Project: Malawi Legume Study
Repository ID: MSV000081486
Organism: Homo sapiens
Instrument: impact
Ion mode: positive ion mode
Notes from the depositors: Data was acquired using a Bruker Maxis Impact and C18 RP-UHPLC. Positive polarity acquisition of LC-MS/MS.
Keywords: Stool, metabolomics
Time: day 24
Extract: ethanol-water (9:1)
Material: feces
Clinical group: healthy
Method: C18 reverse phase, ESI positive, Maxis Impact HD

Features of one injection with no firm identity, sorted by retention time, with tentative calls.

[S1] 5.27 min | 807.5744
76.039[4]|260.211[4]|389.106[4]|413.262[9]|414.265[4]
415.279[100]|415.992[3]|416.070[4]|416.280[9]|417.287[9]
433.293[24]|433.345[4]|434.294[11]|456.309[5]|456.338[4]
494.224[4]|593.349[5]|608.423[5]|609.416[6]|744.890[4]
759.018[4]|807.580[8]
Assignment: Composition C48H80NaO8+; not identified further.

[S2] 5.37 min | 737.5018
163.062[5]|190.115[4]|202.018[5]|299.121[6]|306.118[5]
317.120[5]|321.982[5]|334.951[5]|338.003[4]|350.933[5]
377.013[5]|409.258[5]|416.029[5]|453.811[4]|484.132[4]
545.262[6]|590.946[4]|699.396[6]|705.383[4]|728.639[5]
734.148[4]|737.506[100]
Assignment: Composition C36H74NaO13+; not identified further. This ion alone may not settle the call.

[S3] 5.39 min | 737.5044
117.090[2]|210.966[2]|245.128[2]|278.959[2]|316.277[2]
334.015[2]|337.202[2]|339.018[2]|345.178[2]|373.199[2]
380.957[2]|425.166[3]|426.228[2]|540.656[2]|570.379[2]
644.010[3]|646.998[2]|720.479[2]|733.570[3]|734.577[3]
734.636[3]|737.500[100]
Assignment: Best ion formula, uncertain: C36H74NaO13+. This ion alone may not settle the call.

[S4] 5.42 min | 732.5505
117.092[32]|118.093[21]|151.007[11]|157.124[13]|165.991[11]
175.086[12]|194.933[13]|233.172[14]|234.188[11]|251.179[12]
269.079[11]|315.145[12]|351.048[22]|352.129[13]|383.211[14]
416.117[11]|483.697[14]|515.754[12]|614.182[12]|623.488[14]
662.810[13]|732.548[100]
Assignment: Best ion formula, uncertain: C36H78NO13+. A better scan would help confirm this.

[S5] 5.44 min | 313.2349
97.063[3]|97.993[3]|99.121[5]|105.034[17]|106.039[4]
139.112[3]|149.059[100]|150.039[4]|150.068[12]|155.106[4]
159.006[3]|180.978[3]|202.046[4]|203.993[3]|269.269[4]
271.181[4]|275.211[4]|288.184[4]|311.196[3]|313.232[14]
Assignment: Best ion formula, uncertain: C18H33O4+. A better scan would help confirm this.
Assigned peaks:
105.034 C7H5O+
149.059 C9H9O2+ (C9H24O2 lost)
150.068 C9H10O2+•

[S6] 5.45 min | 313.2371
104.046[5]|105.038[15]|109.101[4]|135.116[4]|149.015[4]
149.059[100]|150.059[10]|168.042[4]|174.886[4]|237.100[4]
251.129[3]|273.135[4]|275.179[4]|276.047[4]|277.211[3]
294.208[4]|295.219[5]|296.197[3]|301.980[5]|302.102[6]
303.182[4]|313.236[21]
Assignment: Likely formula C18H32O4 ([M+H]+, ion C18H33O4+). A better scan would help confirm this.
Assigned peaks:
149.059 C9H9O2+ (C9H24O2 lost)
313.236 C18H33O4+ precursor

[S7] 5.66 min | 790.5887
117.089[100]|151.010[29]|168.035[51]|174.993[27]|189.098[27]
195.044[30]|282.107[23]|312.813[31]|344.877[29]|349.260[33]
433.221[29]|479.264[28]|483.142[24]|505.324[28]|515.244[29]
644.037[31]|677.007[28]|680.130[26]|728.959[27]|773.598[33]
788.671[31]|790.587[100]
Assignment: Best ion formula, uncertain: C39H84NO14+. This ion alone may not settle the call. Some main peaks are unassigned, so the spectrum may be mixed.

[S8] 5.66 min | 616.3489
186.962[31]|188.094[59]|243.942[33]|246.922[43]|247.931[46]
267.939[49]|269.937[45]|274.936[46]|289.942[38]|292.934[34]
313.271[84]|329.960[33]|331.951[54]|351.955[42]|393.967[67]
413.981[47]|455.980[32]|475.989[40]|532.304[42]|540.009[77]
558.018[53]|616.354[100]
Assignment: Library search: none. No confident formula.

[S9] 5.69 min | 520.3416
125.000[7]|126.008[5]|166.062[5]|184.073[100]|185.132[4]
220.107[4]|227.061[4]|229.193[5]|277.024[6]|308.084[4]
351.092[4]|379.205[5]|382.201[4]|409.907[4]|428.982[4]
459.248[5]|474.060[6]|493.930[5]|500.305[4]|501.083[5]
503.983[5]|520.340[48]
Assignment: Tentatively the lipid LPC 18:2 (C26H50NO7P, [M+H]+).
Assigned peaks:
125.000 C2H6O4P+
166.062 C5H13NO3P+
184.073 C5H15NO4P+
185.132 C14H17+
382.201 C16H33NO7P+ (C10H18 lost)
520.340 C26H51NO7P+ precursor

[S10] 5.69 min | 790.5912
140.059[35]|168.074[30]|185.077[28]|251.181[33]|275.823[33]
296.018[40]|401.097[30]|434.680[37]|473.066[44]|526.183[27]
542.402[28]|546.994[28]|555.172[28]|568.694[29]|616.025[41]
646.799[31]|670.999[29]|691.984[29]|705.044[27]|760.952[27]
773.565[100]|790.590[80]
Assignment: Best ion formula, uncertain: C39H84NO14+. This ion alone may not settle the call. Some main peaks are unassigned, so the spectrum may be mixed.

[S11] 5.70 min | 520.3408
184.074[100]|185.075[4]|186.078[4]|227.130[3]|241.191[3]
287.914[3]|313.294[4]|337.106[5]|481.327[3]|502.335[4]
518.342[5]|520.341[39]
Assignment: Tentatively the lipid LPC 18:2 (C26H50NO7P, [M+H]+).
Assigned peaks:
184.074 C5H15NO4P+
520.341 C26H51NO7P+ precursor

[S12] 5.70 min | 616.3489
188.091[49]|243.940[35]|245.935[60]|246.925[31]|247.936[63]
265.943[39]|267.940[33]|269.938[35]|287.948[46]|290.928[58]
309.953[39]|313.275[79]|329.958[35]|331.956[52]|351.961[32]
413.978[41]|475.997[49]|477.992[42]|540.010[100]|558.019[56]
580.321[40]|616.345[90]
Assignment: Best ion formula, uncertain: C27H55NO12P+. A better scan would help confirm this. Some main peaks are unassigned, so the spectrum may be mixed.

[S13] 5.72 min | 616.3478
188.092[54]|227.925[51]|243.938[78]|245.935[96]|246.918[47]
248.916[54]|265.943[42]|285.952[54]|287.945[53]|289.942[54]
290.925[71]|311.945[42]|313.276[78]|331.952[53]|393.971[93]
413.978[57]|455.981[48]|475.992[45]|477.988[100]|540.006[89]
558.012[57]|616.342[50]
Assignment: Best ion formula, uncertain: C27H55NO12P+. A better scan would help confirm this. Some main peaks are unassigned, so the spectrum may be mixed.

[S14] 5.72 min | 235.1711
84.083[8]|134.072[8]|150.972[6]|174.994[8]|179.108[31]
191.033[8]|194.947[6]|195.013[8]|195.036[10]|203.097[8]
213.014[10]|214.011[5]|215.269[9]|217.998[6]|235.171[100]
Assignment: Best ion formula, uncertain: C15H23O2+. A better scan would help confirm this.

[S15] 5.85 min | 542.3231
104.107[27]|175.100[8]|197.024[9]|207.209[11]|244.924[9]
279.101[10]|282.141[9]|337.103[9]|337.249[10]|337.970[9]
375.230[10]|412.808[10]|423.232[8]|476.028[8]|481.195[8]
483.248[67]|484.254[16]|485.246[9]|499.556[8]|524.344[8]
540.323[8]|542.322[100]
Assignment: Probably LPC 18:2, C26H50NO7P, as [M+Na]+. This ion alone may not settle the call.
Assigned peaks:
104.107 C5H14NO+
175.100 C11H13NO+•
337.249 C17H38O4P+
423.232 C23H36O5P+ (C3H14NNaO2 lost)
483.248 C23H41NaO7P+ (C3H9N lost)
542.322 C26H50NNaO7P+ precursor

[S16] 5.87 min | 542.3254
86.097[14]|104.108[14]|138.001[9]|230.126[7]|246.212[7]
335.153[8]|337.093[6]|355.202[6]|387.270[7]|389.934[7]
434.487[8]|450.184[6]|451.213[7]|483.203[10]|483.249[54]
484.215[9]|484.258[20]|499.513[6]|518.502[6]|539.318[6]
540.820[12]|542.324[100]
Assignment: Composition C26H50NNaO7P+; not identified further. This ion alone may not settle the call.

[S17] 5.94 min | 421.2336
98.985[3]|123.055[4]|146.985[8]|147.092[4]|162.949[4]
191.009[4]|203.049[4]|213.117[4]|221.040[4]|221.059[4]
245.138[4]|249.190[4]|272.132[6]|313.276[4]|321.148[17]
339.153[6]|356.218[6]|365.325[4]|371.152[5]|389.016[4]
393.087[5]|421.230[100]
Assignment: Best ion formula, uncertain: C18H39NaO7P+.

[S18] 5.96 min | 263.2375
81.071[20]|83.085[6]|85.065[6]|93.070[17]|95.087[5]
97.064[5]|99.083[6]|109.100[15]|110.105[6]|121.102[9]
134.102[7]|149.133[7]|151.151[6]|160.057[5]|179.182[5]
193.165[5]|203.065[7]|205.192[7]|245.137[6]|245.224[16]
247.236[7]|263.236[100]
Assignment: Composition C18H31O+; not identified further. A better scan would help confirm this.

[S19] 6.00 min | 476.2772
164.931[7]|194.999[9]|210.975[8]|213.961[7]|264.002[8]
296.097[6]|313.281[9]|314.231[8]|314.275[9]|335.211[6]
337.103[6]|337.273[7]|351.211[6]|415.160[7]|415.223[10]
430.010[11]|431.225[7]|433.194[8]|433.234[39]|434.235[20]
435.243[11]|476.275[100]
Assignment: Tentatively the lipid LPE 16:0 (C21H44NO7P, [M+Na]+).

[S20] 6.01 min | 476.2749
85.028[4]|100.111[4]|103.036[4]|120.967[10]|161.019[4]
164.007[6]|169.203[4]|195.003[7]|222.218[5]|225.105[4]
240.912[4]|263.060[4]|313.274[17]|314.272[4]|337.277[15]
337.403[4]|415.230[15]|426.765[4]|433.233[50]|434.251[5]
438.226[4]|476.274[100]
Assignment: Tentatively the lipid LPE 16:0 (C21H44NO7P, [M+Na]+).
Assigned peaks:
85.028 C4H5O2+
100.111 C6H14N+
195.003 C3H9NaO6P+
313.274 C19H37O3+ (C2H7NNaO4P lost)
433.233 C19H39NaO7P+ (C2H5N lost)
476.274 C21H44NNaO7P+ precursor

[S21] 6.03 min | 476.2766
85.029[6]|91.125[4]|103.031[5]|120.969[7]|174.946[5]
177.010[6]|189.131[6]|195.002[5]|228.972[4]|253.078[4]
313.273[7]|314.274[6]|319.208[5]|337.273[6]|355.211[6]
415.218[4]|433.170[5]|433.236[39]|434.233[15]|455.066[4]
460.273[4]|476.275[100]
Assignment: Probably LPE 16:0, C21H44NO7P, as [M+Na]+.
Assigned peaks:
85.029 C4H5O2+
120.969 C2H2O4P+
313.273 C19H37O3+ (C2H7NNaO4P lost)
337.273 C19H38NaO3+ (C2H6NO4P lost)
433.236 C19H39NaO7P+ (C2H5N lost)
476.275 C21H44NNaO7P+ precursor

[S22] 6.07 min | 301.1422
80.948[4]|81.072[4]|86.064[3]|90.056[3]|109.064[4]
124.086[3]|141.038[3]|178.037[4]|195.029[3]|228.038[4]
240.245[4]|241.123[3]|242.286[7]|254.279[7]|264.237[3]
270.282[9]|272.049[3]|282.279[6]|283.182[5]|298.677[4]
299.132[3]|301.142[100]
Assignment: Best ion formula, uncertain: C16H22NaO4+. A better scan would help confirm this.
